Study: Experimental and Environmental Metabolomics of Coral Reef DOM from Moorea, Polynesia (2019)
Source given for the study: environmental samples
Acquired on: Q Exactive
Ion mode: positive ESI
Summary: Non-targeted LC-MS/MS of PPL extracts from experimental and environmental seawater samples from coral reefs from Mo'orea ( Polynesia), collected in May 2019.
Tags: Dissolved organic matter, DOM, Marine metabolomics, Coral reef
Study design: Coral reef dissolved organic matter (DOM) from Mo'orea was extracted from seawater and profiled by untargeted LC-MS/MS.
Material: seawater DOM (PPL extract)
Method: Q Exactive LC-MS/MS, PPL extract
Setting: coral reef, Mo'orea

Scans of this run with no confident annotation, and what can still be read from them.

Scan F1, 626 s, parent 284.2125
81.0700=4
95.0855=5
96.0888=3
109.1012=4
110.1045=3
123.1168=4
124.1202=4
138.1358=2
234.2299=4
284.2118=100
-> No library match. Formula: undetermined. Low-mass fragments fit 123.1168 C9H15+, 109.1012 C8H13+, 95.0855 C7H11+, 81.0700 C6H9+.

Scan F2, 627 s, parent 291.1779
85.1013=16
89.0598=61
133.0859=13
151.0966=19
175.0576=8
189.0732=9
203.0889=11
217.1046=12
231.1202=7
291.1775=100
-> Ion formula probably C18H27OS+. A better scan would help confirm this.

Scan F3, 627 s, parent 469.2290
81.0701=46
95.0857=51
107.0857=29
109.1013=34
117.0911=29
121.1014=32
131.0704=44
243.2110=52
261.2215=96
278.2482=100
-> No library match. Formula: undetermined. Low-mass fragments fit 131.0704 C6H11O3+, 121.1014 C9H13+, 117.0911 C6H13O2+, 109.1013 C8H13+, 107.0857 C8H11+, 95.0857 C7H11+, 81.0701 C6H9+.

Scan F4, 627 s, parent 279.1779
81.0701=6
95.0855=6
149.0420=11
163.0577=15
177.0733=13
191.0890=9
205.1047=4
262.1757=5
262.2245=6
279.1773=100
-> Ion formula probably C17H27OS+.
Fragment ions: 81.0701 C6H9+ loss of C11H18OS | 95.0855 C7H11+ loss of C10H16OS | 149.0420 C9H9S+ loss of C8H18O | 163.0577 C10H11S+ loss of C7H16O | 177.0733 C11H13S+ loss of C6H14O | 191.0890 C12H15S+ loss of C5H12O | 205.1047 C13H17S+ loss of C4H10O | 262.1757 C17H26S+• | 279.1773 C17H27OS+ precursor

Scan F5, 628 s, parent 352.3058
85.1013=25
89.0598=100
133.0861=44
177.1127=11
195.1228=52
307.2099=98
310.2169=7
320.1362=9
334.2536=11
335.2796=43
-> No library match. Formula: undetermined. Precursor loses NH3 to 335.2796. Low-mass fragments fit 133.0861 C6H13O3+, 89.0598 C4H9O2+, 85.1013 C6H13+. Often a marker: 133.0861 (polyethylene glycol unit), 89.0598 (polyethylene glycol unit); isomers are possible.

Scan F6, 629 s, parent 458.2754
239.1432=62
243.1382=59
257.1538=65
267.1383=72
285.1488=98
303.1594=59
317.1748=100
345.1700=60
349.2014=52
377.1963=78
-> Ion C23H40NO8+, likely [M+NH4]+ of C23H36O8; structure open.
Fragment ions: 239.1432 C17H19O+ | 243.1382 C16H19O2+ | 345.1700 C20H25O5+ loss of C3H15NO3 | 349.2014 C20H29O5+ loss of C3H11NO3 | 377.1963 C21H29O6+ loss of C2H11NO2

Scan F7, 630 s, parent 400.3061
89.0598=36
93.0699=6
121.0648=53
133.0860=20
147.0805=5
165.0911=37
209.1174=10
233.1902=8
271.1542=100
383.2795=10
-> Likely Triton X-45(n=4), CC(C)(C)CC(C)(C)c1ccc(OCCOCCOCCOCCO)cc1 (C22H38O5, [M+NH4]+). Likely class: Benzene and substituted derivatives.
Fragment ions: 93.0699 C7H9+ | 121.0648 C8H9O+ | 147.0805 C10H11O+ | 165.0911 C10H13O2+ | 209.1174 C12H17O3+ loss of C10H25NO2 | 271.1542 C14H23O5+ from *c1ccc(OCCOCCOCCOCCO)cc1 | 383.2795 C22H39O5+ loss of NH3
Chance of each structure for C22H38O5 [M+NH4]+: 0.79 Triton X-45(n=4), CC(C)(C)CC(C)(C)c1ccc(OCCOCCOCCOCCO)cc1 | 0.21 not listed

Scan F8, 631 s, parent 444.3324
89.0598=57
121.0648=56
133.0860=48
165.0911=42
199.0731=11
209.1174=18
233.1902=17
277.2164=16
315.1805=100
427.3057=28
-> Likely CC(C)(C)CC(C)(C)c1ccc(OCCOCCOCCOCCOCCO)cc1 (C24H42O6, [M+NH4]+). Likely class: Benzene and substituted derivatives.
Fragment ions: 121.0648 C8H9O+ | 165.0911 C10H13O2+ | 209.1174 C12H17O3+ | 233.1902 C16H25O+ from *CCOc1ccc(C(C)(C)CC(C)(C)C)cc1 | 315.1805 C16H27O6+ from *c1ccc(OCCOCCOCCOCCOCCO)cc1 | 427.3057 C24H43O6+ loss of NH3
Chance of each structure for C24H42O6 [M+NH4]+: 0.76 CC(C)(C)CC(C)(C)c1ccc(OCCOCCOCCOCCOCCO)cc1 | 0.24 not listed

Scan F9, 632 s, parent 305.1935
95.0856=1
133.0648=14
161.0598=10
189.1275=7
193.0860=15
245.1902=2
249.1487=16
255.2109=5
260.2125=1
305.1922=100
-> Ion formula probably C19H29OS+. A better scan would help confirm this.

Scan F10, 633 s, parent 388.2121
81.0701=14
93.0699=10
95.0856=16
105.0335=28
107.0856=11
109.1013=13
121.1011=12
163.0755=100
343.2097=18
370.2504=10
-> Ion C22H30NO5+, likely [M+NH4]+ of C22H26O5; structure open.
Fragment ions: 81.0701 C6H9+ | 93.0699 C7H9+ | 95.0856 C7H11+ | 105.0335 C7H5O+ | 107.0856 C8H11+ | 109.1013 C8H13+ | 121.1011 C9H13+ | 163.0755 C10H11O2+

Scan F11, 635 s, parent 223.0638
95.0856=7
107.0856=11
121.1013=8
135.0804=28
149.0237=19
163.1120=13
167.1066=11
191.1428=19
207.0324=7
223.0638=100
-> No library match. Formula: undetermined. Low-mass fragments fit 135.0804 C9H11O+, 107.0856 C8H11+, 95.0856 C7H11+.

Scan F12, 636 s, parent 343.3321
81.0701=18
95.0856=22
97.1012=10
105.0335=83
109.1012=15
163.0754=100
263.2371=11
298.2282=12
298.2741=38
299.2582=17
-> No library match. Candidate ion formulas, none certain: C20H43N2O2+ 0.31. Precursor loses C2H7N to 298.2741. Low-mass fragments fit 109.1012 C8H13+, 97.1012 C7H13+, 95.0856 C7H11+, 81.0701 C6H9+.

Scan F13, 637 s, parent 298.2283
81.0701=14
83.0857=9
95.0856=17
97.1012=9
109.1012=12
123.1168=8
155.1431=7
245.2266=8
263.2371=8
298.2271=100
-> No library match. Formula: undetermined. Low-mass fragments fit 123.1168 C9H15+, 109.1012 C8H13+, 97.1012 C7H13+, 95.0856 C7H11+, 83.0857 C6H11+, 81.0701 C6H9+.

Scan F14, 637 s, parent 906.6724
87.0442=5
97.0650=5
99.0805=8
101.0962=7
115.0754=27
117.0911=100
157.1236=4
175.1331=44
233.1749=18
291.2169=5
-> Likely CC(O)COC(C)COC(C)COC(C)COC(C)COC(C)COC(C)COC(C)COC(C)COC(C)COC(C)COC(C)COC(C)COC(C)COC(C)CO (C45H92O16, [M+NH4]+). Likely class: Organooxygen compounds.
Fragment ions: 87.0442 C4H7O2+ | 97.0650 C6H9O+ | 99.0805 C6H11O+ | 101.0962 C6H13O+ | 115.0754 C6H11O2+ | 117.0911 C6H13O2+ | 175.1331 C9H19O3+ | 233.1749 C12H25O4+ | 291.2169 C15H31O5+
Chance of each structure for C45H92O16 [M+NH4]+: 0.77 CC(O)COC(C)COC(C)COC(C)COC(C)COC(C)COC(C)COC(C)COC(C)COC(C)COC(C)COC(C)COC(C)COC(C)COC(C)CO | 0.23 not listed

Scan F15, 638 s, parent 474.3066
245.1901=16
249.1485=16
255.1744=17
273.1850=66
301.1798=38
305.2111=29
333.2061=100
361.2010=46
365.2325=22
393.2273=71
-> Ion C24H44NO8+, likely [M+NH4]+ of C24H40O8; structure open. Much of the strong signal is not assigned to this ion.
